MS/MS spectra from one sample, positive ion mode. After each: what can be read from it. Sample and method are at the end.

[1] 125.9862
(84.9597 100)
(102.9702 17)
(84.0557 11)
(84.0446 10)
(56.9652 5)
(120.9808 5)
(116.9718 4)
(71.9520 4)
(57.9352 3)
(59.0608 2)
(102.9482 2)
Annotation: Reads as calcium adduct ion (CaC3H4NO2+). Retention 426 s.

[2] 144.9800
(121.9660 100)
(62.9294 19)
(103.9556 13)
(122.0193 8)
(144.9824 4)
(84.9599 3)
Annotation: Reads as inorganic or metal-containing ion. This scan alone may not settle the call. Retention 426 s.

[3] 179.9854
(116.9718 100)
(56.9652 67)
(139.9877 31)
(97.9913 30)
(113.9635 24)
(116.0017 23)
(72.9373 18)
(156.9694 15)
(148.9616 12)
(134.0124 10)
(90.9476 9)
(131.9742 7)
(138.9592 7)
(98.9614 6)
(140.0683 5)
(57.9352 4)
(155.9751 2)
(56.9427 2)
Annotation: Reads as inorganic or metal-containing ion. Retention 427 s.

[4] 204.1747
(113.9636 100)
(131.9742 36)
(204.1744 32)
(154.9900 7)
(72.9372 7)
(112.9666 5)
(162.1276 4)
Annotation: Tentative composition C14H22N+. This ion alone may not settle the call. Much of the strong signal is not assigned to this ion. Retention 430 s.

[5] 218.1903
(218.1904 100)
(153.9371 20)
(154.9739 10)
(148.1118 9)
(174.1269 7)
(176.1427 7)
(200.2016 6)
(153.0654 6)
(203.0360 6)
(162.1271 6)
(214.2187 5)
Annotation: Tentative composition C15H24N+. This scan alone may not settle the call. Retention 431 s.

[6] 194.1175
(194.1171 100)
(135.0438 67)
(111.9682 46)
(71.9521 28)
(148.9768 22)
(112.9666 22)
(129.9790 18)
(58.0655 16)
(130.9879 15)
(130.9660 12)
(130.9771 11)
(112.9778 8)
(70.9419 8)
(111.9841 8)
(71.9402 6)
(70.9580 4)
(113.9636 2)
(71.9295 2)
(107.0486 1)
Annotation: C11H16NO2+; most likely C11H16NO2 as [M]+. No structure assigned. Retention 431 s.

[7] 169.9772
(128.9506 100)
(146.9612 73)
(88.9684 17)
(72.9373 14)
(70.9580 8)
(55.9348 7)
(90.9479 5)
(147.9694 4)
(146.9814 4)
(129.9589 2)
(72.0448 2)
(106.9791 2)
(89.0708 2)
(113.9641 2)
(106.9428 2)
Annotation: Reads as inorganic or metal-containing ion. Retention 432 s.

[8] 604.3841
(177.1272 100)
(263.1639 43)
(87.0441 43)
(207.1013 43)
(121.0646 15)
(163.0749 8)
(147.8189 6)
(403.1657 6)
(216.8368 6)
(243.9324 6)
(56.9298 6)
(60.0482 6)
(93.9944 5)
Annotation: [M+NH4]+ of C34H50O8, probably Cc1cc(CCC(=O)OCCOCCOCCOC(=O)CCc2cc(C)c(O)c(C(C)(C)C)c2)cc(C(C)(C)C)c1O. Likely class: Benzene and substituted derivatives. Retention 434 s.
Peak assignments: 263.1639: C16H23O3+; 207.1013: C12H15O3+; 177.1272: C12H17O+; 163.0749: C10H11O2+; 121.0646: C8H9O+; 87.0441: C4H7O2+
Possible structures for C34H50O8 [M+NH4]+ (probability): Cc1cc(CCC(=O)OCCOCCOCCOC(=O)CCc2cc(C)c(O)c(C(C)(C)C)c2)cc(C(C)(C)C)c1O 0.83; none of these 0.17

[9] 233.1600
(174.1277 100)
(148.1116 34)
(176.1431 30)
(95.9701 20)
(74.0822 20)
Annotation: Unassigned. Retention 436 s.

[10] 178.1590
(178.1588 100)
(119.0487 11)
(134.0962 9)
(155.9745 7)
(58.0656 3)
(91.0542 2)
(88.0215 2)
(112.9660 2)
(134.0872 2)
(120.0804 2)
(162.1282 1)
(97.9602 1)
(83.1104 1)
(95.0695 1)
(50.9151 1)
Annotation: Tentative composition C12H20N+. Retention 437 s.

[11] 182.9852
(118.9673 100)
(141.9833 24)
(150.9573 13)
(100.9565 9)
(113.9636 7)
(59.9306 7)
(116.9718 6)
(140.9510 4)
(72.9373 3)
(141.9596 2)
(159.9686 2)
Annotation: Reads as inorganic or metal-containing ion. Retention 438 s.

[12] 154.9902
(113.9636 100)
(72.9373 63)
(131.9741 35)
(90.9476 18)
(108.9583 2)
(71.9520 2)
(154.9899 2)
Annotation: Reads as inorganic or metal-containing ion. Retention 439 s.

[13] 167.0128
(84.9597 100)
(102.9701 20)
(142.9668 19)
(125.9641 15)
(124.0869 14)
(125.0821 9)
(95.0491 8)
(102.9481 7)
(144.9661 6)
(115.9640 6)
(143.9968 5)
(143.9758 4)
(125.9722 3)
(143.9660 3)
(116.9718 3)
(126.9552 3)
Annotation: Reads as inorganic or metal-containing ion. Retention 442 s.

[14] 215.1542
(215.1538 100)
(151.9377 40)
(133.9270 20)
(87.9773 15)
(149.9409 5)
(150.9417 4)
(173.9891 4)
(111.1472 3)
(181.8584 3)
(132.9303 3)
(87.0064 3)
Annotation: Reads as inorganic or metal-containing ion. Retention 443 s.

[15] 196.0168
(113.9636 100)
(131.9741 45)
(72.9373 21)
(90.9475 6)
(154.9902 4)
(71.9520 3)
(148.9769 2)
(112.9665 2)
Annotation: Reads as inorganic or metal-containing ion. Retention 443 s.

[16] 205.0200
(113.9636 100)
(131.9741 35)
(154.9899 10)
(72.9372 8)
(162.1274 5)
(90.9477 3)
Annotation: Reads as inorganic or metal-containing ion. Retention 444 s.

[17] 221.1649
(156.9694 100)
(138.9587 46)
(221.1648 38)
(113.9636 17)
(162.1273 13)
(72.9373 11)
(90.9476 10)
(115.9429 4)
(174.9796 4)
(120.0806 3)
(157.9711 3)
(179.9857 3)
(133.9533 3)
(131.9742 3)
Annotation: Reads as inorganic or metal-containing ion. Retention 446 s.

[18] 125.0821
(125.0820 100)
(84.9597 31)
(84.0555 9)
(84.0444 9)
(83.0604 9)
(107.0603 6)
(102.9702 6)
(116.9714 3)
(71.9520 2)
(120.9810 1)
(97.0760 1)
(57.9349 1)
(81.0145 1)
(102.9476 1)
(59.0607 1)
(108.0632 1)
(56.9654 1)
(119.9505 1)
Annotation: C5H9N4+; most likely C5H8N4 as [M+H]+. No structure assigned. Retention 446 s.

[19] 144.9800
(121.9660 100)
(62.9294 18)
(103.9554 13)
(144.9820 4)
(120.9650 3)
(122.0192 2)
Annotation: Reads as inorganic or metal-containing ion. This scan alone may not settle the call. Retention 447 s.

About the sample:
Sample origin: Rattus
Acquired on: Q Exactive
Preparation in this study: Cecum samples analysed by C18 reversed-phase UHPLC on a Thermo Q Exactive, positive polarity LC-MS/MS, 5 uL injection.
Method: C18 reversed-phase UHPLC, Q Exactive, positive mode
Run type: standard
Material: standard mix
Title: SEED - Rat Cecum
Tags: SEED, CMI, rat, cecum
Accession: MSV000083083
